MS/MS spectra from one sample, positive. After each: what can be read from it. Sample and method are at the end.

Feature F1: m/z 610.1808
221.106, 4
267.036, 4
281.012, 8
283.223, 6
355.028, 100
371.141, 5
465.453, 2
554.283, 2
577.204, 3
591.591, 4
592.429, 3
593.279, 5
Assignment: Likely siloxane background ion. This scan alone may not settle the call. Estimated probability 0.93. Eluted at 88.0 min.

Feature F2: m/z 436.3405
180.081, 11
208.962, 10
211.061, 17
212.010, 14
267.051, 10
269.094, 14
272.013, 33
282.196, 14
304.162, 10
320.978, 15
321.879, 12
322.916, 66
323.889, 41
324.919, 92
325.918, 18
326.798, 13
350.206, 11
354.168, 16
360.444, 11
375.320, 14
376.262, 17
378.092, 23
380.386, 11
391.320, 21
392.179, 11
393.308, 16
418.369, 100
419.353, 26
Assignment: Ion formula probably C26H46NO4+. This scan alone may not settle the call. Much of the strong signal is not assigned to this ion. Eluted at 87.8 min.

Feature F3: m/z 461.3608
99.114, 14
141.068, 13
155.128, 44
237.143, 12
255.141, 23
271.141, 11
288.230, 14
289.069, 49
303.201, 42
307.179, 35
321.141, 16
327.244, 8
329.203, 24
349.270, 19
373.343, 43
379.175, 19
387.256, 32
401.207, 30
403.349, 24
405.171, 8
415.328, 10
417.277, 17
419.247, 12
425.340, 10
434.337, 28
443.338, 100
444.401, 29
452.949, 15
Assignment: Losses from the precursor: 2 H2O to 425.340. By mass alone: 155.128 C7H15N4+. Eluted at 87.7 min.

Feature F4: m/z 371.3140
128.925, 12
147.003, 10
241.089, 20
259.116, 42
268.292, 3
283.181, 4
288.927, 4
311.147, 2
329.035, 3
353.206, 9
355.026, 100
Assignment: Ion formula C22H43O4+; adduct and structure open. This scan alone may not settle the call. Much of the strong signal is not assigned to this ion. Eluted at 87.1 min.

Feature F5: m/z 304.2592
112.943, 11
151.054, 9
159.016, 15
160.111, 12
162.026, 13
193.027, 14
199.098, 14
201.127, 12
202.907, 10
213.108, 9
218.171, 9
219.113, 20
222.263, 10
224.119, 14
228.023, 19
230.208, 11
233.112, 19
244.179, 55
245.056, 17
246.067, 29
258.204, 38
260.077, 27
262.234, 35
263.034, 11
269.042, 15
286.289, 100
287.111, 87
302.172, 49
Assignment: Ion formula C18H35NNaO+; adduct and structure open. Another ion of the same compound would help confirm this. Much of the strong signal is not assigned to this ion. Eluted at 87.3 min.

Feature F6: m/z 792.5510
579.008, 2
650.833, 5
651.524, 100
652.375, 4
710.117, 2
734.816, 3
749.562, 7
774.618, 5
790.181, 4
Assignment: Ion formula probably C45H79NO8P+. Class: Glycerophospholipids. Estimated probability 0.80. Eluted at 87.7 min.

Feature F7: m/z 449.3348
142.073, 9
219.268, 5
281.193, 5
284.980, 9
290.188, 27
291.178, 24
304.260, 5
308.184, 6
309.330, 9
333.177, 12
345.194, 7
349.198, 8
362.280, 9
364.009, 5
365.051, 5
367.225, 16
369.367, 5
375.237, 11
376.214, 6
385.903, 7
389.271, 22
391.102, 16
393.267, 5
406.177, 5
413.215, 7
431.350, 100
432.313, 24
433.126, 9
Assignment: Ion formula probably C26H45N2O4+. This scan alone may not settle the call. Eluted at 87.8 min.

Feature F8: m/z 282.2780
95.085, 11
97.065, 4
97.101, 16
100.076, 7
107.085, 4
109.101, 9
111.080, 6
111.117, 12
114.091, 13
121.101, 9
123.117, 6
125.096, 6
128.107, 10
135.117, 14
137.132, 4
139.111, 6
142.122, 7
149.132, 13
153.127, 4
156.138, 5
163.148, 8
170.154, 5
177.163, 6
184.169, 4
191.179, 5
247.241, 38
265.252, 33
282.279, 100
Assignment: Tentatively the lipid FA 18:1 amide (C18H35NO, [M+H]+). Estimated probability 0.53. Eluted at 87.4 min.
Peaks:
- 95.085 C7H11+ loss of C11H25NO
- 97.065 C6H9O+ loss of C12H27N
- 97.101 C7H13+ loss of C11H23NO
- 100.076 C5H10NO+ loss of C13H26
- 107.085 C8H11+ loss of C10H25NO
- 109.101 C8H13+ loss of C10H23NO
- 111.080 C7H11O+ loss of C11H25N
- 111.117 C8H15+ loss of C10H21NO
- 114.091 C6H12NO+ loss of C12H24
- 121.101 C9H13+ loss of C9H23NO
- 123.117 C9H15+ loss of C9H21NO
- 125.096 C8H13O+ loss of C10H23N
- 128.107 C7H14NO+ loss of C11H22
- 135.117 C10H15+ loss of C8H21NO
- 137.132 C10H17+ loss of C8H19NO
- 139.111 C9H15O+ loss of C9H21N
- 142.122 C8H16NO+ loss of C10H20
- 149.132 C11H17+ loss of C7H19NO
- 153.127 C10H17O+ loss of C8H19N
- 156.138 C9H18NO+ loss of C9H18
- 170.154 C10H20NO+ loss of C8H16
- 184.169 C11H22NO+ loss of C7H14
- 247.241 C18H31+ loss of H2O + NH3
- 265.252 C18H33O+ loss of NH3
- 282.279 C18H36NO+ (precursor)

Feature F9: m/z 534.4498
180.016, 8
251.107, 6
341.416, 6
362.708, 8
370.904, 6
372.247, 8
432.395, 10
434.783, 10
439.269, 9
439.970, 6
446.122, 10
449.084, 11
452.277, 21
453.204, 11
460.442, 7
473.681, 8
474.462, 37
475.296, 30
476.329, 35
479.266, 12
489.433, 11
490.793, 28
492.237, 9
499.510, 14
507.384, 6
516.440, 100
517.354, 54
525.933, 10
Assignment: Ion formula probably C33H60NO4+. Eluted at 87.1 min.

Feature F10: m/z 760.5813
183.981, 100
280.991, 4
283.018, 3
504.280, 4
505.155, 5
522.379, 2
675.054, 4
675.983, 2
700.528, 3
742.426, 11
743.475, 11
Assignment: Ion formula C42H83NO8P+; adduct and structure open. This scan alone may not settle the call. Much of the strong signal is not assigned to this ion. Eluted at 87.1 min.

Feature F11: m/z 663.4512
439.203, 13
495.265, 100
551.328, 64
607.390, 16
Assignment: Likely Tris(2,4-di-tert-butylphenyl)phosphate, CC(C)(C)c1ccc(OP(=O)(Oc2ccc(C(C)(C)C)cc2C(C)(C)C)Oc2ccc(C(C)(C)C)cc2C(C)(C)C)c(C(C)(C)C)c1 (C42H63O4P, [M+H]+). Class: Organic phosphoric acids and derivatives. Estimated probability 0.80. Eluted at 88.1 min.
Peaks:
- 439.203 C26H32O4P+
- 495.265 C30H40O4P+ loss of C12H24
- 551.328 C34H48O4P+ loss of C8H16
- 607.390 C38H56O4P+ loss of C4H8
Structure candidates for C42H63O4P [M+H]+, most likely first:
- 80% Tris(2,4-di-tert-butylphenyl)phosphate, CC(C)(C)c1ccc(OP(=O)(Oc2ccc(C(C)(C)C)cc2C(C)(C)C)Oc2ccc(C(C)(C)C)cc2C(C)(C)C)c(C(C)(C)C)c1
- 4% tris(3,5-ditert-butylphenyl) phosphate, CC(C)(C)c1cc(OP(=O)(Oc2cc(C(C)(C)C)cc(C(C)(C)C)c2)Oc2cc(C(C)(C)C)cc(C(C)(C)C)c2)cc(C(C)(C)C)c1
- 16% something else

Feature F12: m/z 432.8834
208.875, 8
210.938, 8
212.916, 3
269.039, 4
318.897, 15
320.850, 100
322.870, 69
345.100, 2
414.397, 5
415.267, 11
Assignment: Likely inorganic or metal-containing ion. Estimated probability 0.80. Eluted at 87.3 min.

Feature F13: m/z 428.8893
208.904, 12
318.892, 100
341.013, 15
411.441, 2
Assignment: Ion formula C9H16Cl6O4P+; adduct and structure open. This scan alone may not settle the call. Eluted at 87.9 min.

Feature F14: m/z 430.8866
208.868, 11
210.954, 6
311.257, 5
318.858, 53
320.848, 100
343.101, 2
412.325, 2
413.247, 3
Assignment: Likely inorganic or metal-containing ion. This scan alone may not settle the call. Estimated probability 0.78. Eluted at 88.1 min.

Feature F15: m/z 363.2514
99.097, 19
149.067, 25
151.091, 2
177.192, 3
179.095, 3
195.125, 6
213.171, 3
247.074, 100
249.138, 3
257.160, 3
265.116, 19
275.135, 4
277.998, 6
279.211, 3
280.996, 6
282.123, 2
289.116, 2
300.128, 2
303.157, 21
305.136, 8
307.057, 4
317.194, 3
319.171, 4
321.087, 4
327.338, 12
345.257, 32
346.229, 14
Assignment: Ion formula probably C22H35O4+. This scan alone may not settle the call. Much of the strong signal is not assigned to this ion. Eluted at 87.3 min.

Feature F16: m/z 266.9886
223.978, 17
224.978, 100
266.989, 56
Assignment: Likely inorganic or metal-containing ion. Estimated probability 0.80. Eluted at 87.6 min.

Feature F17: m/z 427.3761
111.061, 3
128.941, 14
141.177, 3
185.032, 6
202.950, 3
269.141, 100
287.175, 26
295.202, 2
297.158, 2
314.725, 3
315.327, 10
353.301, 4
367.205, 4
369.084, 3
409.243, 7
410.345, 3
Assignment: Ion formula probably C26H51O4+. Much of the strong signal is not assigned to this ion. Eluted at 87.4 min.

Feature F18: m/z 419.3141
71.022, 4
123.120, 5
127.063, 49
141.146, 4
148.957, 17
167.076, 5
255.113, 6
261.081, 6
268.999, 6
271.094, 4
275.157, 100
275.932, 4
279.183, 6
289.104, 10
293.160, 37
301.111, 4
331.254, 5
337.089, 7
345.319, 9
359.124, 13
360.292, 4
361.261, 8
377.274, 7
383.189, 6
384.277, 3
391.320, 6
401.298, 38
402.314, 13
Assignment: Ion formula probably C26H43O4+. Much of the strong signal is not assigned to this ion. Eluted at 88.0 min.

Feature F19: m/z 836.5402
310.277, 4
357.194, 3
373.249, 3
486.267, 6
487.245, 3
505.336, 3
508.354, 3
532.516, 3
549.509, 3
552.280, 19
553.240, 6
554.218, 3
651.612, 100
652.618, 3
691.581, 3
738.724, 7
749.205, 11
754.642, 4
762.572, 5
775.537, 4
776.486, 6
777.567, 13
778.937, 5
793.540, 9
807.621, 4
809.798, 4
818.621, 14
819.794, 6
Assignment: Ion formula probably C46H79NO10P+. This scan alone may not settle the call. Eluted at 87.2 min.

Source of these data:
Source: Mus musculus
Instrument: LTQ Orbitrap Velos
Study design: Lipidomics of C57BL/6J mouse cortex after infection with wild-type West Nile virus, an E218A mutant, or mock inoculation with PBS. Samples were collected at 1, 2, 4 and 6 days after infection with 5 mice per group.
Sample: material: brain cortex; method: LC-MS/MS lipidomics, positive mode, C18 150 mm; extract: MPLEx chloroform/methanol, lipid phase; time: 1 days; strain: C57BL/6J; treatment: mock (PBS)
Project: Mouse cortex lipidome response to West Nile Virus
